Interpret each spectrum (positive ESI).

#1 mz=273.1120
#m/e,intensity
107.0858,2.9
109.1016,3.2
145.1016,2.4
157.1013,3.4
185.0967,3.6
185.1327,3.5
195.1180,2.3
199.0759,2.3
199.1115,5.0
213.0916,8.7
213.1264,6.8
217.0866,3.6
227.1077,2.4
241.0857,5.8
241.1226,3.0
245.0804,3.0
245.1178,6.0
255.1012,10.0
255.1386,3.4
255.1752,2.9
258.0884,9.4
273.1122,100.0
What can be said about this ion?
Ion formula C16H17O4+; adduct and structure open. RT = 309 s.
Assigned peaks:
273.1122: precursor
245.1178: C15H17O3+ (CO lost)
227.1077: C15H15O2+ (CH2O2 lost)
217.0866: C13H13O3+ (C3H4O lost)
213.0916: C14H13O2+ (C2H4O2 lost)
199.1115: C14H15O+ (C2H2O3 lost)
199.0759: C13H11O2+ (C3H6O2 lost)
195.1180: C15H15+ (CH2O4 lost)
185.1327: C14H17+ (C2O4 lost)
185.0967: C13H13O+ (C3H4O3 lost)
157.1013: C12H13+ (C4H4O4 lost)
145.1016: C11H13+ (C5H4O4 lost)
109.1016: C8H13+ (C8H4O4 lost)
107.0858: C8H11+ (C8H6O4 lost)

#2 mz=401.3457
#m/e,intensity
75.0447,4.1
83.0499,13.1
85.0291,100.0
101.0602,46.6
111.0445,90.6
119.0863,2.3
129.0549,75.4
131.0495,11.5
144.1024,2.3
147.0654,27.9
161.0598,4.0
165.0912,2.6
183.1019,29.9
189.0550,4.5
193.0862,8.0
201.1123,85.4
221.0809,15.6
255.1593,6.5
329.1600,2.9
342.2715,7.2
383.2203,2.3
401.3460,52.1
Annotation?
Small ions: 129.0549 C6H9O3+, 111.0445 C6H7O2+, 101.0602 C5H9O2+, 85.0291 C4H5O2+, 83.0499 C5H7O+. No formula scored well. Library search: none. RT = 314 s

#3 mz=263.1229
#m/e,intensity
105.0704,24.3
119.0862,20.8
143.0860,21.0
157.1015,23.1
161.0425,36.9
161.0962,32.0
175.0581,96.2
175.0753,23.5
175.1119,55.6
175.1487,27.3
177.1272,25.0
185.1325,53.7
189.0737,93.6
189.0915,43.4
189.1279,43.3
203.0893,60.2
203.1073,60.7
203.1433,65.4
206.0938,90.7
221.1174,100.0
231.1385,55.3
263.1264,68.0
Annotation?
Small ions: 157.1015 C12H13+, 143.0860 C11H11+, 119.0862 C9H11+, 105.0704 C8H9+. No formula scored well. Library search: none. RT = 323 s

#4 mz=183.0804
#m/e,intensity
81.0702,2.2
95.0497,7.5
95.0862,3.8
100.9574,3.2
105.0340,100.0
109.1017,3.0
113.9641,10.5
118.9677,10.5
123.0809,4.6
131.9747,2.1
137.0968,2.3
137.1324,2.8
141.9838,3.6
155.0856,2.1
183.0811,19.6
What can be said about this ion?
[M+H]+ of C13H10O, probably Benzophenone, O=C(c1ccccc1)c1ccccc1. Likely class: Benzene and substituted derivatives. RT = 323 s.
Assigned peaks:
183.0811: precursor
105.0340: C7H5O+ benzoyl
95.0497: C6H7O+ (C7H4 lost)
Structure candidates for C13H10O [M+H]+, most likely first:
Benzophenone, O=C(c1ccccc1)c1ccccc1 87%
something else 13%

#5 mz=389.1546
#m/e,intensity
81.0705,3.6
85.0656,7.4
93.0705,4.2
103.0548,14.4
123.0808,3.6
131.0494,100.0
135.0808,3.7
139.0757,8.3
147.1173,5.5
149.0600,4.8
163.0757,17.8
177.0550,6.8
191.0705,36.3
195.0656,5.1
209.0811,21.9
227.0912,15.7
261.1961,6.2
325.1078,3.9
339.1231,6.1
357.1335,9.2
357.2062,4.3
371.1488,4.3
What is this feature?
Small ions: 147.1173 C11H15+, 103.0548 C8H7+, 85.0656 C5H9O+. Ranked ion formulas (unconfirmed): C16H25N2O9+ (73% of fragment height). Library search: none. RT = 328 s

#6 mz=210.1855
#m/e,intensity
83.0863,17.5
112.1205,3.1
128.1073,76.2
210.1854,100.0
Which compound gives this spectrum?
Ion C13H24NO+, likely [M+H]+ of C13H23NO; structure open. RT = 331 s.
Assigned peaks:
210.1854: precursor
128.1073: C7H14NO+ (C6H10 lost)
83.0863: C6H11+ (C7H13NO lost)
Structure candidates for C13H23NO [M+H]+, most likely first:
N,N-dicyclohexylformamide, O=CN(C1CCCCC1)C1CCCCC1 5%
N-cyclohexylcyclohexanecarboxamide, O=C(NC1CCCCC1)C1CCCCC1 5%
something else 90%

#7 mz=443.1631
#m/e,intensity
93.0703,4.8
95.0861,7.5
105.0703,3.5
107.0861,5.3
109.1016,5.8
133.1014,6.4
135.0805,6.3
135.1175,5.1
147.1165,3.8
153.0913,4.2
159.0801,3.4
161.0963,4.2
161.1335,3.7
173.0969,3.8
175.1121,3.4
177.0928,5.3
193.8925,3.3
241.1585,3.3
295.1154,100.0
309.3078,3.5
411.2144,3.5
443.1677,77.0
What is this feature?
Ion formula probably C23H27N2O5S+. Likely class: Benzene and substituted derivatives. RT = 332 s.
Assigned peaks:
443.1677: precursor
295.1154: C19H19OS+ (C4H8N2O4 lost)
161.0963: C11H13O+
153.0913: C9H13O2+
135.1175: C10H15+
135.0805: C9H11O+
133.1014: C10H13+
109.1016: C8H13+
107.0861: C8H11+
95.0861: C7H11+
93.0703: C7H9+
Structure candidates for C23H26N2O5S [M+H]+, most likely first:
COc1ccc(CC(=O)N(CC2CCCO2)c2nc3c(OC)ccc(OC)c3s2)cc1 14%
CCOCCn1c(=NC(=O)Cc2cccc(OC)c2)sc2cc(C(=O)OCC)ccc21 5%
something else 81%

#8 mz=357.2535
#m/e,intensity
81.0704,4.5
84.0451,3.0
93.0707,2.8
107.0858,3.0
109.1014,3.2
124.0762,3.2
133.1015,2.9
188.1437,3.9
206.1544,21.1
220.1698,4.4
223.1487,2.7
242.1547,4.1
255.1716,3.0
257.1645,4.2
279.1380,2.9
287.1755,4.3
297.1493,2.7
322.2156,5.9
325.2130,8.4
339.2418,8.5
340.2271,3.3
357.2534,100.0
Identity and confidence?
Precursor loses NH3 to 340.2271. Small ions: 133.1015 C10H13+, 124.0762 C7H10NO+, 109.1014 C8H13+, 107.0858 C8H11+, 93.0707 C7H9+, 84.0451 C4H6NO+, 81.0704 C6H9+. No formula scored well. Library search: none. RT = 334 s

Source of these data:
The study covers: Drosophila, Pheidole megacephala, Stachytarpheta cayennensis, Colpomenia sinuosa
Instrument: Q Exactive
Sample: extract: methanol (100%); latitude and longitude as deposited: 21.62 N, 158.01 W; method: C18 reverse phase, positive mode, Q Exactive; material: seawater dissolved organic matter
Project: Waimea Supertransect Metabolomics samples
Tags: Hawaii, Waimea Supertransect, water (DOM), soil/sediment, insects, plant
